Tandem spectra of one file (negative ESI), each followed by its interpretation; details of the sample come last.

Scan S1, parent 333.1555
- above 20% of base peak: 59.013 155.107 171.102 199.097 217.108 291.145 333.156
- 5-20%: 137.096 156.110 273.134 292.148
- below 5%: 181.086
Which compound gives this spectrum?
Precursor loses C2H2O to 291.145, C2H4O2 to 273.134. CE 27.5.

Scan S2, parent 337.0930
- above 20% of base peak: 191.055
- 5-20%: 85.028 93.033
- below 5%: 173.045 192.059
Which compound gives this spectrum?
No annotation. CE 27.5.

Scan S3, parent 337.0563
- above 20% of base peak: 93.033 99.008 119.049 [C8H7O-] 125.023 [C6H5O3-] 163.039 [C9H7O3- (C6H6O6 lost)] 173.045 [C7H9O5- (C8H4O4 lost)] 191.055
- 5-20%: 59.013 71.013 72.992 85.028 97.028 109.028 111.008 [C5H3O3-] 111.044 117.018 [C4H5O4-] 123.008 127.003 [C5H3O4-] 135.044 [C8H7O2-] 137.024 [C7H5O3-] 139.003 141.018 [C6H5O4- (C9H8O5 lost)] 149.060 153.018 [C7H5O4- (C8H8O5 lost)] 154.998 155.034 [C7H7O4- (C8H6O5 lost)] 161.024 [C9H5O3- (C6H8O6 lost)] 165.018 169.014 [C7H5O5- (C8H8O4 lost)] 177.018 [C9H5O4- (C6H8O5 lost)] 183.029 [C8H7O5- (C7H6O4 lost)] 193.013 [C9H5O5- (C6H8O4 lost)] 233.045 [C12H9O5- (C3H4O4 lost)] 275.056 [C14H11O6- (CH2O3 lost)] 319.045 [C15H11O8- (H2O lost)] 337.056 [C15H13O9- precursor]
Best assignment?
C15H13O9-; most likely C15H14O9 as [M-H]-. No structure assigned. Estimated probability 0.89. CE 27.5.

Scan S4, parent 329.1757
- above 20% of base peak: 135.044 [C8H7O2- (C12H18O2 lost)] 329.176 [C20H25O4- precursor]
- 5-20%: 59.013 119.049 [C8H7O-] 121.028 122.036 [C7H6O2-•]
- below 5%: 108.020 109.029 [C6H5O2-] 124.015 136.047 137.024 154.026 165.055 193.086 [C11H13O3- (C9H12O lost)] 271.025 314.045 314.151
Which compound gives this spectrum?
[M-H]- of C20H26O4; a weak lead is COc1cc(CCCCC(O)CCc2ccc(O)cc2)ccc1O or something close to it. Class: Diarylheptanoids. Estimated probability 0.52. CE 27.5.
Possible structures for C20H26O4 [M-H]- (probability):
0.13 COc1cc(CCCCC(O)CCc2ccc(O)cc2)ccc1O
0.87 not listed

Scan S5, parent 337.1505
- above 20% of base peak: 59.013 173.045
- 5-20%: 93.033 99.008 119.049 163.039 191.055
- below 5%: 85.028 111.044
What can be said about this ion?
Candidate ion formulas, none certain: C15H21N4O5- (score 0.09, explains 91%). CE 27.5.

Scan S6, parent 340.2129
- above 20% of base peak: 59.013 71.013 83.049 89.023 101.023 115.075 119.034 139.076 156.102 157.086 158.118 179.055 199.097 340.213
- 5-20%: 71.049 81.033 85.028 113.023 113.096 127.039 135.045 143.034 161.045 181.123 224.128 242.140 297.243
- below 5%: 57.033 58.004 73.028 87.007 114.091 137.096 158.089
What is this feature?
C18H30NO5-; most likely C18H31NO5 as [M-H]-. No structure assigned. CE 27.5.

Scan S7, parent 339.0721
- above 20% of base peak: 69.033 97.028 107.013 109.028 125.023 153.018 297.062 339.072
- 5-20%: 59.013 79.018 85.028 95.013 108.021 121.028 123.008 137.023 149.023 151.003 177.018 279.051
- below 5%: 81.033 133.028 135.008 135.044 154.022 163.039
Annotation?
Precursor loses C2H2O to 297.062, C2H4O2 to 279.051. Low-mass fragments fit 108.021 C4H2N3O-. CE 27.5.

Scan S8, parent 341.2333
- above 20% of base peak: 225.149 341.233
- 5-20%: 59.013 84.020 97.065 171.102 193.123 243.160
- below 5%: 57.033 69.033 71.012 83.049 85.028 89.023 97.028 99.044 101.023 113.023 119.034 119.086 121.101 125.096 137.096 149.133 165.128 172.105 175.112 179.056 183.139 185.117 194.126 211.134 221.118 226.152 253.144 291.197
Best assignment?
Candidate ion formulas, none certain: C19H33O5- (score 0.92, explains 46%). If right, neutral C19H34O5, [M-H]-. Under C19H33O5-: assigned ions: 291.197 C18H27O3-, 253.144 C14H21O4-, 243.160 C13H23O4-, 225.149 C13H21O3-, 211.134 C12H19O3-, 193.123 C12H17O2-, 185.117 C10H17O3-, 183.139 C11H19O2-, 175.112 C12H15O-, 171.102 C9H15O3-, 149.133 C11H17-, 121.101 C9H13-, 119.086 C9H11-. CE 27.5.

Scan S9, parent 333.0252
- above 20% of base peak: 65.002 95.013 99.008 107.013 109.028 111.008 [C5H3O3-] 123.008 125.023 133.029 [C8H5O2- (C7H4O7 lost)] 139.003 141.018 151.003 153.018 [C7H5O4- (C8H4O5 lost)] 155.107 163.003 166.998 168.005 [C7H4O5-•] 169.014 [C7H5O5- (C8H4O4 lost)] 178.998 190.998 194.993 206.993 209.009 [C9H5O6- (C6H4O3 lost)] 222.988 223.995 243.030 [C13H7O5- (C2H2O4 lost)] 271.024 287.020 291.146 315.015 333.025 [C15H9O9- precursor]
- 5-20%: 83.013 135.008 137.024 [C7H5O3- (C8H4O6 lost)] 177.018 [C9H5O4- (C6H4O5 lost)] 204.978
Which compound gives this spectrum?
Composition C15H9O9-; not identified further. Estimated probability 1.00. CE 27.5.

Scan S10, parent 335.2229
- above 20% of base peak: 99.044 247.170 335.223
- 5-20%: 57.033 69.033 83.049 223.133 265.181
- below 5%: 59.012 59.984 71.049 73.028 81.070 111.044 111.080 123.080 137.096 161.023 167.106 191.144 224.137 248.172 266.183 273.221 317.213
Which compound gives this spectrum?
C20H31O4-; most likely C20H32O4 as [M-H]-. No structure assigned. CE 27.5.

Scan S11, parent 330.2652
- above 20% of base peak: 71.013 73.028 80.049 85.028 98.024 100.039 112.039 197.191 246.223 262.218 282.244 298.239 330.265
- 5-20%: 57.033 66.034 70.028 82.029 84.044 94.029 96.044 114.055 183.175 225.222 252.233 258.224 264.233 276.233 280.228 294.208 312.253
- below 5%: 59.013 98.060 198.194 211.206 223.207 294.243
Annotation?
Ion formula probably C18H36NO4-. CE 27.5.

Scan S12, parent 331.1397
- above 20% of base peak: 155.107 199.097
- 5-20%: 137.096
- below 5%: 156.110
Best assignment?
Precursor loses C5H8O4 to 199.097, C6H8O6 to 155.107. Candidate ion formulas, none certain: C16H19N4O4- (score 0.09, explains 86%). CE 27.5.

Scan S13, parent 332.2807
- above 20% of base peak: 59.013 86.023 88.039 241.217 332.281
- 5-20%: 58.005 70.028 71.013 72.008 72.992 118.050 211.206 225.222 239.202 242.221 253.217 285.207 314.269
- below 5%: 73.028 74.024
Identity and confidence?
C18H38NO4-; most likely C18H39NO4 as [M-H]-. No structure assigned. CE 27.5.

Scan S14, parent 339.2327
- above 20% of base peak: 163.112 [C11H15O- (piece *c1cc(C)cc(C(C)(C)C)c1O)] 339.233 [C23H31O2- precursor]
- below 5%: 164.115
Which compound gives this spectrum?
Likely 2,2`-Methylenebis(6-tert-butyl-p-cresol), Cc1cc(Cc2cc(C)cc(C(C)(C)C)c2O)c(O)c(C(C)(C)C)c1 (C23H32O2, [M-H]-). Estimated probability 0.88. CE 27.5.
Possible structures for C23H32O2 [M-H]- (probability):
0.88 2,2`-Methylenebis(6-tert-butyl-p-cresol), Cc1cc(Cc2cc(C)cc(C(C)(C)C)c2O)c(O)c(C(C)(C)C)c1
0.12 not listed

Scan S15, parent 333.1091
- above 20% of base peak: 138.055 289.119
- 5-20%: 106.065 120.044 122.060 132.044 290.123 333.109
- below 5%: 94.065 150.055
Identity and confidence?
Precursor loses CO2 to 289.119. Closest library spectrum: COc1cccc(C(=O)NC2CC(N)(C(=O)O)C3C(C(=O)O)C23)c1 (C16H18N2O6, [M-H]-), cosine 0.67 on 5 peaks; too weak to name it. CE 27.5.

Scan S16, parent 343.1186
- above 20% of base peak: 87.009 [C3H3O3-] 299.129 [C18H19O4- (CO2 lost)] 343.118 [C19H19O6- precursor]
- 5-20%: 107.049 121.028 161.096 [C11H13O- (C8H6O5 lost)] 164.047 [C9H8O3-•] 205.087 [C12H13O3- (C7H6O3 lost)] 300.133
- below 5%: 59.013 [C2H3O2-] 71.014 73.029 [C3H5O2-] 271.133
What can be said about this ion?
C19H19O6-; most likely C19H20O6 as [M-H]-. No structure assigned. Estimated probability 0.82. CE 27.5.

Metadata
Species named by the depositors: Dioscorea bulbifera
Instrument: Q Exactive
Dataset: Reference metabolome of Dioscorea bulbifera, several tissues, redundant spectra removed
